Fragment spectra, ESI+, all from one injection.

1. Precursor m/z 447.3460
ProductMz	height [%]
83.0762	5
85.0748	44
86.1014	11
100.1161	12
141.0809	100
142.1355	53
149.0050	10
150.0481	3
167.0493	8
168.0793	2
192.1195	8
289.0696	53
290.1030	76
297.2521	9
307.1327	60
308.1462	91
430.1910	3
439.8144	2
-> Ion formula probably C28H47O4+. A better scan would help confirm this. Some main peaks are unassigned, so the spectrum may be mixed. tR 14.8 min.

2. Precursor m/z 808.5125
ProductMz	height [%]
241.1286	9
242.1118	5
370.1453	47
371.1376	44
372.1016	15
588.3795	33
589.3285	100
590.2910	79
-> Ion formula probably C48H69N3NaO6+. What was isolated is the M+2 isotope of that ion. tR 14.5 min.

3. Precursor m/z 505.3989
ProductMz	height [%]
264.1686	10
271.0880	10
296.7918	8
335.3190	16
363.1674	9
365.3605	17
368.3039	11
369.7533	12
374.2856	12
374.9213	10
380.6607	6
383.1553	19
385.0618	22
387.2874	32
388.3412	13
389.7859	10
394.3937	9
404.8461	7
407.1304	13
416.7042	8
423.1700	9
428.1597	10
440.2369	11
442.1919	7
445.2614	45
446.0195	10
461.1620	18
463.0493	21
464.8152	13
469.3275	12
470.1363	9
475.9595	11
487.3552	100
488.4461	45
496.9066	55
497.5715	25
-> Ion formula probably C30H53N2O4+. A better scan would help confirm this. Some main peaks are unassigned, so the spectrum may be mixed. tR 15.3 min.

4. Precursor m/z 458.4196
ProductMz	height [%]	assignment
98.0962	2
116.1069	3
156.1382	12	C9H18NO+
174.1488	80	C9H20NO2+
325.3101	62	C21H41O2+
440.4099	5	C27H54NO3+
458.4203	100	precursor
-> Ion formula probably C27H56NO4+. A better scan would help confirm this. tR 15.0 min.

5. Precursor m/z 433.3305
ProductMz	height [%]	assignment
98.9840	6
114.0912	10
149.0233	100	C8H5O3+
195.0417	5
-> Ion formula probably C27H45O4+. Class: Benzene and substituted derivatives. tR 15.0 min.

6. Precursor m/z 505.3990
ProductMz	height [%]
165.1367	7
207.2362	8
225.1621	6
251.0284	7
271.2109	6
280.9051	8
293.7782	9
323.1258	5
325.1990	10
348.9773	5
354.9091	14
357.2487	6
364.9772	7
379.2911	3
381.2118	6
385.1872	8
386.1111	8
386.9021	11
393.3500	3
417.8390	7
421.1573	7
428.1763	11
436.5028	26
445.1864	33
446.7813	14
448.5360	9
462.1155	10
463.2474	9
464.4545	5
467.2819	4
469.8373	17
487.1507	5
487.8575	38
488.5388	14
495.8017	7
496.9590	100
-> Ion formula probably C30H53N2O4+. A better scan would help confirm this. Some main peaks are unassigned, so the spectrum may be mixed. tR 15.5 min.

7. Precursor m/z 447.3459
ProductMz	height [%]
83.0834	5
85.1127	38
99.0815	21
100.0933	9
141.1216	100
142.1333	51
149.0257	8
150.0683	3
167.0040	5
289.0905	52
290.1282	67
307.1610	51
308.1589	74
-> Ion formula probably C28H47O4+. A better scan would help confirm this. Some main peaks are unassigned, so the spectrum may be mixed. tR 15.0 min.

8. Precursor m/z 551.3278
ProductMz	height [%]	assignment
327.0778	3
383.1406	29	C22H24O4P+
439.2030	100	C26H32O4P+
495.2657	15	C30H40O4P+
-> [M+H]+ of C34H47O4P; best candidate, uncertain: bis(2,4-ditert-butylphenyl) phenyl phosphate, CC(C)(C)c1ccc(OP(=O)(Oc2ccccc2)Oc2ccc(C(C)(C)C)cc2C(C)(C)C)c(C(C)(C)C)c1. Class: Organic phosphoric acids and derivatives. tR 15.2 min.
Possible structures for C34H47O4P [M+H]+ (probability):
  bis(2,4-ditert-butylphenyl) phenyl phosphate, CC(C)(C)c1ccc(OP(=O)(Oc2ccccc2)Oc2ccc(C(C)(C)C)cc2C(C)(C)C)c(C(C)(C)C)c1, p=55%
  not listed, p=45%

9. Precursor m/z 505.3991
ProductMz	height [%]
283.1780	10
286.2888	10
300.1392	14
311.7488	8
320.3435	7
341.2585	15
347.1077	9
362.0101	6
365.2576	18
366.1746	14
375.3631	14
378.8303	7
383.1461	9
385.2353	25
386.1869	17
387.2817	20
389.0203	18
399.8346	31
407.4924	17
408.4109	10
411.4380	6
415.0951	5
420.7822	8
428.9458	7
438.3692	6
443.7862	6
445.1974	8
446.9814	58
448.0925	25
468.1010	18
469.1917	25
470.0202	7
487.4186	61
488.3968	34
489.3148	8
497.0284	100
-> Ion formula probably C30H53N2O4+. A better scan would help confirm this. Some main peaks are unassigned, so the spectrum may be mixed. tR 15.1 min.

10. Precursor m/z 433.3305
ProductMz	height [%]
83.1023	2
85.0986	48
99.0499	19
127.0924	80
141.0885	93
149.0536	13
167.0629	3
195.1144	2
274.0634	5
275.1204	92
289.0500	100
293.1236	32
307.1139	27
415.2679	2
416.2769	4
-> Ion formula probably C27H45O4+. A better scan would help confirm this. Some main peaks are unassigned, so the spectrum may be mixed. tR 14.5 min.

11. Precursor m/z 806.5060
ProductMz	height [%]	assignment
152.0067	5	C3H3N3NaO3+
219.1740	5
241.1562	4
370.1734	21
588.3404	16
806.5079	100	precursor
-> [M+Na]+ of C48H69N3O6; a weak lead is CC(C)Cc1cc(Cn2c(=O)n(Cc3cc(CC(C)C)c(O)c(C(C)(C)C)c3)c(=O)n(Cc3cc(CC(C)C)c(O)c(C(C)(C)C)c3)c2=O)cc(C(C)(C)C)c1O or something close to it. Class: Benzene and substituted derivatives. tR 14.6 min.
Possible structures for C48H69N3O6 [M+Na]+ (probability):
  Irganox 3114, CC(C)(C)c1cc(Cn2c(=O)n(Cc3cc(C(C)(C)C)c(O)c(C(C)(C)C)c3)c(=O)n(Cc3cc(C(C)(C)C)c(O)c(C(C)(C)C)c3)c2=O)cc(C(C)(C)C)c1O, p=30%
  CC(C)Cc1cc(Cn2c(=O)n(Cc3cc(CC(C)C)c(O)c(C(C)(C)C)c3)c(=O)n(Cc3cc(CC(C)C)c(O)c(C(C)(C)C)c3)c2=O)cc(C(C)(C)C)c1O, p=3%
  not listed, p=67%

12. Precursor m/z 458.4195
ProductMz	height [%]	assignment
98.0962	3
116.1069	3
156.1383	15	C9H18NO+
174.1489	97	C9H20NO2+
325.3103	55	C21H41O2+
440.4102	6	C27H54NO3+
458.4206	100	precursor
-> Ion formula probably C27H56NO4+. A better scan would help confirm this. tR 14.7 min.

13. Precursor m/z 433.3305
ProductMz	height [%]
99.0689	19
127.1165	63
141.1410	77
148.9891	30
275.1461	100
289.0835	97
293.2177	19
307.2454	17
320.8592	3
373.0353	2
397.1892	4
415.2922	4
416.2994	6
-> Ion formula probably C27H45O4+. A better scan would help confirm this. Some main peaks are unassigned, so the spectrum may be mixed. tR 15.0 min.

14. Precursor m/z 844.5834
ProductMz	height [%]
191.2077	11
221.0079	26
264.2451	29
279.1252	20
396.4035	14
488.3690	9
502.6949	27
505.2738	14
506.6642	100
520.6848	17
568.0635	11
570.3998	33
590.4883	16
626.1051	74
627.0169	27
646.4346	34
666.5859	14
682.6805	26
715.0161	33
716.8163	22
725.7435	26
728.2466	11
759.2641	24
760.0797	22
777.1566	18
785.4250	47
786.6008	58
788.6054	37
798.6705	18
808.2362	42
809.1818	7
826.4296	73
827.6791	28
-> Ion formula probably C49H83NO8P+. A better scan would help confirm this. Some main peaks are unassigned, so the spectrum may be mixed. tR 14.5 min.

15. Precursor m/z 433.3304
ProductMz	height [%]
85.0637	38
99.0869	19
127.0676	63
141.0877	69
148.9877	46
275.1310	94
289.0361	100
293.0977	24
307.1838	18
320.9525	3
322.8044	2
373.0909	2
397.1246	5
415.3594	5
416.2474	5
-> Ion formula probably C27H45O4+. A better scan would help confirm this. Some main peaks are unassigned, so the spectrum may be mixed. tR 15.3 min.

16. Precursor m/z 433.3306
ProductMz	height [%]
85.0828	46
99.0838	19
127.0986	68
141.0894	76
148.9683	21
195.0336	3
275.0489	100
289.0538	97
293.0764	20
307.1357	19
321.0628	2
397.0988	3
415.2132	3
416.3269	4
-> Ion formula probably C27H45O4+. A better scan would help confirm this. Some main peaks are unassigned, so the spectrum may be mixed. tR 14.8 min.

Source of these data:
Organism or sample type: Homo sapiens
MS platform: LTQ Velos ETD
Preparation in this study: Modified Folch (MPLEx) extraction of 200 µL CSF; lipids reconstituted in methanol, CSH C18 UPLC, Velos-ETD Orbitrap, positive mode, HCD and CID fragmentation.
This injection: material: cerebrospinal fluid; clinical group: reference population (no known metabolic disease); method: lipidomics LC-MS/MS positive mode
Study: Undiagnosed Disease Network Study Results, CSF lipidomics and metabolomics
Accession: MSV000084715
